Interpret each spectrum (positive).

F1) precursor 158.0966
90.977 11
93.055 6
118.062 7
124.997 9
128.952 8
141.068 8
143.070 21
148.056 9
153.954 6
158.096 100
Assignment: Best ion formula, uncertain: C11H12N+. A better scan would help confirm this. RT = 1.8 min

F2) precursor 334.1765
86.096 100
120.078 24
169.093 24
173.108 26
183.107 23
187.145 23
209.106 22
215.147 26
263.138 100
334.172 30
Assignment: Fragments with one fitting formula: 86.096 C5H12N+. Possible markers: 86.096 (leucine or isoleucine immonium). RT = 2.3 min

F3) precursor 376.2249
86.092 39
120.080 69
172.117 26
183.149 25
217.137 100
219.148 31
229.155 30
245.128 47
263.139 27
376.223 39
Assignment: Peaks explained: 245.128 C11H21N2O2S+, 229.155 C11H21N2O3+, 217.137 C10H21N2OS+, 120.080 C8H10N+. Best ion formula, uncertain: C17H34N3O4S+. RT = 2.6 min.
Candidates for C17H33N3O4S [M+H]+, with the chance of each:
- Leu-Met-Ile, CCC(C)C(NC(=O)C(CCSC)NC(=O)C(N)CC(C)C)C(=O)O: 10%
- Leu-Met-Leu, CSCCC(NC(=O)C(N)CC(C)C)C(=O)NC(CC(C)C)C(=O)O: 5%
- Ile-Met-Leu, CCC(C)C(N)C(=O)NC(CCSC)C(=O)NC(CC(C)C)C(=O)O: 4%
- not listed: 81%

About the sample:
Sample origin: Homo sapiens
MS platform: maXis
Material: feces
Clinical group: healthy
Extract: methanol-water (1:1)
Method: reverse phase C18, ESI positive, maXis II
Data set: twin study
